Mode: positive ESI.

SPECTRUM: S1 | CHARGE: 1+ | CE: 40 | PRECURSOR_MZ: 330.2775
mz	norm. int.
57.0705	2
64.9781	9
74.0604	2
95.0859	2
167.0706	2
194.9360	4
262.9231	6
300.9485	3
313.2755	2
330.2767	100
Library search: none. No formula scored well. Low-mass fragments fit 95.0859 C7H11+, 74.0604 C3H8NO+, 57.0705 C4H9+. Retention 10.5 min.

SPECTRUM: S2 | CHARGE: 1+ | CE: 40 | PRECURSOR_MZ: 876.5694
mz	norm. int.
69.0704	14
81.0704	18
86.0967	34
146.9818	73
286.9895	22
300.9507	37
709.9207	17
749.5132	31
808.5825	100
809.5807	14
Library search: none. No formula scored well. Low-mass fragments fit 86.0967 C5H12N+, 81.0704 C6H9+, 69.0704 C5H9+. Possible markers: 86.0967 (leucine or isoleucine immonium). Retention 10.5 min.

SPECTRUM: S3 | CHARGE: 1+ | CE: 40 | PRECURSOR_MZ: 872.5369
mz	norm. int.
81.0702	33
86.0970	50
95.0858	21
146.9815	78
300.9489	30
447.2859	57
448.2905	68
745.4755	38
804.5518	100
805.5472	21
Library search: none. No formula scored well. Low-mass fragments fit 95.0858 C7H11+, 86.0970 C5H12N+, 81.0702 C6H9+. Possible markers: 86.0970 (leucine or isoleucine immonium). Retention 10.4 min.

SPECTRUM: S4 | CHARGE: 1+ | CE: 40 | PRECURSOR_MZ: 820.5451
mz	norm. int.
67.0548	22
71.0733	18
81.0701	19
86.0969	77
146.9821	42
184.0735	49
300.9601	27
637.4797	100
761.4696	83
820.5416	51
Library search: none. No formula scored well. Low-mass fragments fit 86.0969 C5H12N+, 81.0701 C6H9+, 67.0548 C5H7+. Retention 10.5 min.

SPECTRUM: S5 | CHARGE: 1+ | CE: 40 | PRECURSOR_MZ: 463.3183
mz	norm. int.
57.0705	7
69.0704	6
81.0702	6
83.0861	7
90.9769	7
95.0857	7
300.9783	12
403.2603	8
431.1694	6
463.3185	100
Likely formula C29H44O3 ([M+Na]+, ion C29H44NaO3+). Likely class: Prenol lipids. Another ion of the same compound would help confirm this. Confidence 0.74. The spectrum may be mixed. Retention 10.4 min.

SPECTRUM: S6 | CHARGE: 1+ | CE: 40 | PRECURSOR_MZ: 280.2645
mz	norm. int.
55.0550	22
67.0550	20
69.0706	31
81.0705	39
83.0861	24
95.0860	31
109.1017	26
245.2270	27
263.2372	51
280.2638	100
Tentatively the lipid FA 18:2 amide (C18H33NO, [M+H]+). Confidence 0.50. Retention 10.5 min.

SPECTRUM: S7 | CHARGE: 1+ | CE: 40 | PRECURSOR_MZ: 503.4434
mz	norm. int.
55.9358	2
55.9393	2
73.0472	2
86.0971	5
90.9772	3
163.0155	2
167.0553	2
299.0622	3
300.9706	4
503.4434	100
Reads as siloxane background ion. A better scan would help confirm this. Confidence 0.93. Retention 10.5 min.

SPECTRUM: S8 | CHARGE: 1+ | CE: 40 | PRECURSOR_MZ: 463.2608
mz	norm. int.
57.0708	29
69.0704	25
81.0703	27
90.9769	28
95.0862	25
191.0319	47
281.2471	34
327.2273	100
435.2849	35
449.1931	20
Ion formula C28H40KO3+; adduct and structure open. Another ion of the same compound would help confirm this. The spectrum may be mixed. Retention 10.5 min.

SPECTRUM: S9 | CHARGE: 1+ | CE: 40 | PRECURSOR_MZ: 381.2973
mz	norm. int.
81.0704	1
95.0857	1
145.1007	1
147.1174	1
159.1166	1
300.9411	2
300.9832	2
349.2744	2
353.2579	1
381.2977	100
Ion formula C21H42NaO4+; adduct and structure open. Another ion of the same compound would help confirm this. Retention 10.5 min.

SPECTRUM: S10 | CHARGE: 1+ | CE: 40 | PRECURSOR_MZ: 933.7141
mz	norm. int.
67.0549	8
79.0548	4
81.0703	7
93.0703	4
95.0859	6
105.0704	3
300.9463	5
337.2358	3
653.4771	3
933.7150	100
Tentative composition C57H98NaO8+. Retention 10.5 min.

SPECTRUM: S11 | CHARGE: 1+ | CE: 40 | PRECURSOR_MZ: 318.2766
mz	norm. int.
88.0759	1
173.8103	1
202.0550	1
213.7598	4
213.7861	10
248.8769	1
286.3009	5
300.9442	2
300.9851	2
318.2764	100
Ion formula C19H37NNaO+; adduct and structure open. Another ion of the same compound would help confirm this. Retention 10.5 min.

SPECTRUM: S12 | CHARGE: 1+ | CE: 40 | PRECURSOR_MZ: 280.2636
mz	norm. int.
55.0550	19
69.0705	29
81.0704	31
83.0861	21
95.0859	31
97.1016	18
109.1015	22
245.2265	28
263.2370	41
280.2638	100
Tentatively the lipid FA 18:2 amide (C18H33NO, [M+H]+). Confidence 0.51. Retention 10.4 min.

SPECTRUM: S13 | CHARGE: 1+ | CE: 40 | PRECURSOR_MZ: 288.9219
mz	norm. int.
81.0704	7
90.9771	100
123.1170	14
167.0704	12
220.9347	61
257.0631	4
Reads as inorganic or metal-containing ion. Confidence 0.80. Retention 10.5 min.

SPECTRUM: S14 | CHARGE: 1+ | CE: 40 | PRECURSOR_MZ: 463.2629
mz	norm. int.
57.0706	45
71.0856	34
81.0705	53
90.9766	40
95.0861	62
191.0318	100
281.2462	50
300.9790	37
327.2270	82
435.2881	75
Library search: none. No formula scored well. Low-mass fragments fit 95.0861 C7H11+, 81.0705 C6H9+, 71.0856 C5H11+, 57.0706 C4H9+. The spectrum may be mixed. Retention 10.5 min.

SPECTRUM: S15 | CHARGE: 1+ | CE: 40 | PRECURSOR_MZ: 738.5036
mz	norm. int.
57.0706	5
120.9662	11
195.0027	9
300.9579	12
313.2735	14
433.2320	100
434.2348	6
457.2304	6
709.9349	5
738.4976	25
Likely LNAPE 16:0/N-18:2, CCCCCC=CCC=CCCCCCCCC(=O)NCCOP(=O)(O)OCC(O)COC(=O)CCCCCCCCCCCCCCC or a close isomer (C39H74NO8P, [M+Na]+). Confidence 0.74. Retention 10.5 min.
Structure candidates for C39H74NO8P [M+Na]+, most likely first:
- 74% LNAPE 16:0/N-18:2, CCCCCC=CCC=CCCCCCCCC(=O)NCCOP(=O)(O)OCC(O)COC(=O)CCCCCCCCCCCCCCC
- 26% something else

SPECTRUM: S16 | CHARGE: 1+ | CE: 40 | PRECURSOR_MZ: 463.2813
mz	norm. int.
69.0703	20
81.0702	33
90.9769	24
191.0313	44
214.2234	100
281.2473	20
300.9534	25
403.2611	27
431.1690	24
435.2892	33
Tentative composition C28H40NaO4+. Another ion of the same compound would help confirm this. Confidence 0.71. The spectrum may be mixed. Retention 10.5 min.

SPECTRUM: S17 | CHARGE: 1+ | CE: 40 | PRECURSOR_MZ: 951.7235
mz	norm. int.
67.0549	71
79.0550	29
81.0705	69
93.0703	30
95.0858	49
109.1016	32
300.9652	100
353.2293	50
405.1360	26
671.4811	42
Tentative composition C57H100NaO9+. Confidence 0.87. Retention 10.5 min.

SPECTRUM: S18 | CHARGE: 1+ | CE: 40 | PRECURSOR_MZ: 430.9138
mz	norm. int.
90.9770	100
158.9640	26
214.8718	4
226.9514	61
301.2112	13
Reads as inorganic or metal-containing ion. Confidence 0.80. The spectrum may be mixed. Retention 10.5 min.

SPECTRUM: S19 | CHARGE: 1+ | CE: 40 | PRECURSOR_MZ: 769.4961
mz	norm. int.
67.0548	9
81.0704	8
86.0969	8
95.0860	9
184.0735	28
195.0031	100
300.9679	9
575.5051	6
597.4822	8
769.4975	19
Likely formula C40H75O10P ([M+Na]+, ion C40H75NaO10P+). Confidence 0.89. Retention 10.4 min.

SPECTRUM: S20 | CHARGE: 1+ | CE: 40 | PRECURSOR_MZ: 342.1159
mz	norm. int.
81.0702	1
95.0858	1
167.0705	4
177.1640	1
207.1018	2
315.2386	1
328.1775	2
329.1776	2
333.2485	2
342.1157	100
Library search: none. No formula scored well. Low-mass fragments fit 95.0858 C7H11+, 81.0702 C6H9+. Retention 10.4 min.

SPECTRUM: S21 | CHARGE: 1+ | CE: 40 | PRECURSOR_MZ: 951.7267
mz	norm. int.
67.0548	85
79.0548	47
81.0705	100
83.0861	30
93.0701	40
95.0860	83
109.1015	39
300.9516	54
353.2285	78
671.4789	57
Tentative composition C57H100NaO9+. Retention 10.5 min.

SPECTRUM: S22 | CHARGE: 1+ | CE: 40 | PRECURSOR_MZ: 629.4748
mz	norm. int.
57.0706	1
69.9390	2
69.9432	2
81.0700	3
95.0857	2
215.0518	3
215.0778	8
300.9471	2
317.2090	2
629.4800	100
Tentative composition C37H66NaO6+. Retention 10.4 min.

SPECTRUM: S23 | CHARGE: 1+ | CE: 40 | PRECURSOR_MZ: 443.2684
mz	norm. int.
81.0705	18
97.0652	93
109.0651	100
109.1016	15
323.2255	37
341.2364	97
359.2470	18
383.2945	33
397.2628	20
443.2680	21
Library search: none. Candidate ion formulas, none certain: C21H39N4O4S+ (score 0.41, explains 90%); C23H40ClN2O4+ (score 0.15, explains 90%). Low-mass fragments fit 109.1016 C8H13+, 109.0651 C7H9O+, 97.0652 C6H9O+, 81.0705 C6H9+. The spectrum may be mixed. Retention 10.5 min.

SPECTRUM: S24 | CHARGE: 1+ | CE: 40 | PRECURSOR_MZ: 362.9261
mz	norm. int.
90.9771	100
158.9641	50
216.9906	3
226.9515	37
Reads as inorganic or metal-containing ion. Confidence 0.80. Retention 10.5 min.

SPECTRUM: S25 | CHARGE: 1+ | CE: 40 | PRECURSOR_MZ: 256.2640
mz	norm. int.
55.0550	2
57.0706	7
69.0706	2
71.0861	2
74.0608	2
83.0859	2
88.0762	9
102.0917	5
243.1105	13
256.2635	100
Ion formula C16H34NO+; adduct and structure open. Confidence 1.00. Retention 10.5 min.

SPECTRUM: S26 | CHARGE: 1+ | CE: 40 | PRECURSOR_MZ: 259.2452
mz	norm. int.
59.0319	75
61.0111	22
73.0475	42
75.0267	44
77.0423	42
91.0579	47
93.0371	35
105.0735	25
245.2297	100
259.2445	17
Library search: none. No formula scored well. Retention 10.4 min.

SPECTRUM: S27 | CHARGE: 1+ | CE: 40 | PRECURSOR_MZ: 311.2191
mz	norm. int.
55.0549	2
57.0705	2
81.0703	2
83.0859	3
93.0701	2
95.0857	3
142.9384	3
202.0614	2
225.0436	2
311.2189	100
Likely formula C16H32O4 ([M+Na]+, ion C16H32NaO4+). A better scan would help confirm this. Confidence 0.75. Retention 10.5 min.

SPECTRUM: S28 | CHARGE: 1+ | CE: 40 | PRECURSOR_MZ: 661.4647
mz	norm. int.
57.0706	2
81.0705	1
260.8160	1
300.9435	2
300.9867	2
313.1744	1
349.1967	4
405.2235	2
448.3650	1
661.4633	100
Ion formula C37H66NaO8+; adduct and structure open. A better scan would help confirm this. Retention 10.5 min.

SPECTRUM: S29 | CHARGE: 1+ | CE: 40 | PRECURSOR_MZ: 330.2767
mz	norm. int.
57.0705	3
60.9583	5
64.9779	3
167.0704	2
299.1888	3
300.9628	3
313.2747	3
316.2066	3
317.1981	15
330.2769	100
Ion formula C20H37NNaO+; adduct and structure open. Another ion of the same compound would help confirm this. Retention 10.4 min.

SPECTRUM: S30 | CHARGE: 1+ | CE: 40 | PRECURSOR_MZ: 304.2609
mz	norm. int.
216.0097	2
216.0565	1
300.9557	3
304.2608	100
Tentative composition C18H35NNaO+. May be an in-source fragment. Retention 10.4 min.

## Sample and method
Sample origin: Triticum aestivum
Acquired on: Thermo Q Exactive HF-X Orbitrap
Strain: Zhengmai 7698
Material: grain
Method: positive polarity, C18
Extract: 80% methanol
Run details: sample source: wheat grains; cultivar: ZM7698
Project: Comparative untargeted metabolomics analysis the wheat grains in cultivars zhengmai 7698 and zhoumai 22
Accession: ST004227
